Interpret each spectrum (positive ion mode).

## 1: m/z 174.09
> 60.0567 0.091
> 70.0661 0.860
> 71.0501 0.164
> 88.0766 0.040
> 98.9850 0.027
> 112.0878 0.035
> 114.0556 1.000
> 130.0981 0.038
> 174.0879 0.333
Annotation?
Fragments with one fitting formula: 71.0501 C4H7O+, 70.0661 C4H8N+. Formula: undetermined. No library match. Elutes at 774 s.

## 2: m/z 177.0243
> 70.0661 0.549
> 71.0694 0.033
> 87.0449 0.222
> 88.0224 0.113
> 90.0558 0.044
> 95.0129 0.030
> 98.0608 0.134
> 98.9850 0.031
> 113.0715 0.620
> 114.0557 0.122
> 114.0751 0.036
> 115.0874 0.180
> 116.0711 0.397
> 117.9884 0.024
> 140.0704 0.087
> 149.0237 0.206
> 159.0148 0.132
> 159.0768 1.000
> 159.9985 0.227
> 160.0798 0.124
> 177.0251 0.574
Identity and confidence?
Fragments with one fitting formula: 87.0449 C4H7O2+. Formula: undetermined. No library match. Elutes at 787 s.

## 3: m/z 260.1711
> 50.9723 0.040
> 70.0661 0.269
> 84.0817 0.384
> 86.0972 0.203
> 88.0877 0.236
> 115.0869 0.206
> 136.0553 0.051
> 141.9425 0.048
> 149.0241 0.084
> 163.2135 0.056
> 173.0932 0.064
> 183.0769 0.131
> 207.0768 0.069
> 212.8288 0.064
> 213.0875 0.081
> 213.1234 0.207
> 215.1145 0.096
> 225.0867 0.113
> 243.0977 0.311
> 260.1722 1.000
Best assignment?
Fragments with one fitting formula: 115.0869 C5H11N2O+, 88.0877 C3H10N3+. Formula: undetermined. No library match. Elutes at 794 s.

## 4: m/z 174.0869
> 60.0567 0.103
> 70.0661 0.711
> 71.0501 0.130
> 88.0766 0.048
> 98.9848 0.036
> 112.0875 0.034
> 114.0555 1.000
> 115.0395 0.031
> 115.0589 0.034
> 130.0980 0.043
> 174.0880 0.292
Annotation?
Fragments with one fitting formula: 114.0555 C5H8NO2+, 71.0501 C4H7O+, 70.0661 C4H8N+. Formula: undetermined. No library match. Elutes at 795 s.

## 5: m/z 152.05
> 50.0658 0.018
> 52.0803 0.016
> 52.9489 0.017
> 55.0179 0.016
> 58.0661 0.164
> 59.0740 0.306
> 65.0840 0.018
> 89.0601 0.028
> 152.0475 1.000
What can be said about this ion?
Fragments with one fitting formula: 89.0601 C4H9O2+, 58.0661 C3H8N+. Formula: undetermined. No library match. Elutes at 793 s.

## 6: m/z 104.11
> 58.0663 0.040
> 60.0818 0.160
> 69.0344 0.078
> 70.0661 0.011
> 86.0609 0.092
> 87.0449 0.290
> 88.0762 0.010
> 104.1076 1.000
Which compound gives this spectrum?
Fragments with one fitting formula: 60.0818 C3H10N+, 58.0663 C3H8N+. Formula: undetermined. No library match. Elutes at 783 s.

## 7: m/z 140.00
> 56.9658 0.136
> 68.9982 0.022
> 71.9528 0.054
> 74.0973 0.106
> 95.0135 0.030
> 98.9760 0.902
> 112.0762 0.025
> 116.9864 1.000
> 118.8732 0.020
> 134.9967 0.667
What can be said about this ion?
Likely inorganic or metal-containing ion. Estimated probability 0.80. Elutes at 791 s.

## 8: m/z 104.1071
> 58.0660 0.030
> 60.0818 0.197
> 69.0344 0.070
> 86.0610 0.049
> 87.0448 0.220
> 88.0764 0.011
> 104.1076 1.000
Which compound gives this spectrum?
Fragments with one fitting formula: 88.0764 C4H10NO+, 60.0818 C3H10N+, 58.0660 C3H8N+. Formula: undetermined. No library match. Elutes at 794 s.

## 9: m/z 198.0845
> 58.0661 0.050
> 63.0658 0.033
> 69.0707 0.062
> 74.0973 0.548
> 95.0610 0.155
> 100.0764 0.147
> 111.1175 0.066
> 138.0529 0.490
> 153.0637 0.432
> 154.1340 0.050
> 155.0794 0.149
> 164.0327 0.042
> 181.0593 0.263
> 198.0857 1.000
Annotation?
Fragments with one fitting formula: 100.0764 C5H10NO+, 74.0973 C4H12N+, 58.0661 C3H8N+. Formula: undetermined. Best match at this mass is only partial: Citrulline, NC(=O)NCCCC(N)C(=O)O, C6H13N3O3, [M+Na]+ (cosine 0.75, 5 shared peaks). Elutes at 782 s.

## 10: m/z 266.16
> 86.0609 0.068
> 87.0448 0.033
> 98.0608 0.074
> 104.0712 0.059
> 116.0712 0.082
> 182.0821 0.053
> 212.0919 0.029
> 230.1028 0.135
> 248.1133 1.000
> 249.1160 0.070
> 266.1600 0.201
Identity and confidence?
Fragments with one fitting formula: 116.0712 C5H10NO2+, 104.0712 C4H10NO2+, 98.0608 C5H8NO+, 86.0609 C4H8NO+. Formula: undetermined. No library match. Elutes at 785 s.

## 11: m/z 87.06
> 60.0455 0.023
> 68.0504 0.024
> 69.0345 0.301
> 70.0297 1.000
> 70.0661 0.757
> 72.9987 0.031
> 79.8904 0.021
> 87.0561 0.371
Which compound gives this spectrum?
Formula: undetermined. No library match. Elutes at 776 s.

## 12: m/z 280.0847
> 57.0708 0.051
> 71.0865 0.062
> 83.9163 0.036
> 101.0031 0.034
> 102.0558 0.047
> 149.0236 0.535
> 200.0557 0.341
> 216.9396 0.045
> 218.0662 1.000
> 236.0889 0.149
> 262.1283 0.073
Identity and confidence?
Fragments with one fitting formula: 71.0865 C5H11+, 57.0708 C4H9+. Formula: undetermined. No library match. Elutes at 790 s.

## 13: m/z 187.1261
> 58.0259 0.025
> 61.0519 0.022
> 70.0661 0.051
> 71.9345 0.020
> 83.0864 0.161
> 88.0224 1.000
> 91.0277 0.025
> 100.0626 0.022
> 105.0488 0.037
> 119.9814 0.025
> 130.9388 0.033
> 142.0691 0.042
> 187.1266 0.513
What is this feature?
Fragments with one fitting formula: 83.0864 C6H11+, 70.0661 C4H8N+. Formula: undetermined. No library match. Elutes at 788 s.

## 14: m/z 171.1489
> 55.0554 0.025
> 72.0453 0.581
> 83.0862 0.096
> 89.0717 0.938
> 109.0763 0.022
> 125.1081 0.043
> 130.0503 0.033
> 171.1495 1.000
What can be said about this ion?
Fragments with one fitting formula: 89.0717 C3H9N2O+, 83.0862 C6H11+, 72.0453 C3H6NO+. Formula: undetermined. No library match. Elutes at 786 s.

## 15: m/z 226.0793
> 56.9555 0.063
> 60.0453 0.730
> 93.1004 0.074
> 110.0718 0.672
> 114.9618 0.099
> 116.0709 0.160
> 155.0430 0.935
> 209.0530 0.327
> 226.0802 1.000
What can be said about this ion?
Fragments with one fitting formula: 116.0709 C5H10NO2+, 60.0453 C2H6NO+. Formula: undetermined. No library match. Elutes at 782 s.

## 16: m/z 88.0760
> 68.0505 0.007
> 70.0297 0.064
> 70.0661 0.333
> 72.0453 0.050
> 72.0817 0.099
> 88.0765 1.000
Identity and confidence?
Fragments with one fitting formula: 72.0817 C4H10N+, 72.0453 C3H6NO+, 70.0661 C4H8N+. Formula: undetermined. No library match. Elutes at 781 s.

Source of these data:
Acquired on: Q Exactive
Preparation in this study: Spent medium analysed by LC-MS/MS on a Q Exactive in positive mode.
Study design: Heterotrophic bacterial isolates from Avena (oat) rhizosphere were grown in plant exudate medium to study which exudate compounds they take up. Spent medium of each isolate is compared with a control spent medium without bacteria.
Method: Q Exactive, positive mode, LC-MS/MS
Run type: medium control
Treatment: no bacteria (control)
Material: spent medium
Title: Avena isolates exudates uptake
Tags: Avena, isolates, exudates, uptake
Accession: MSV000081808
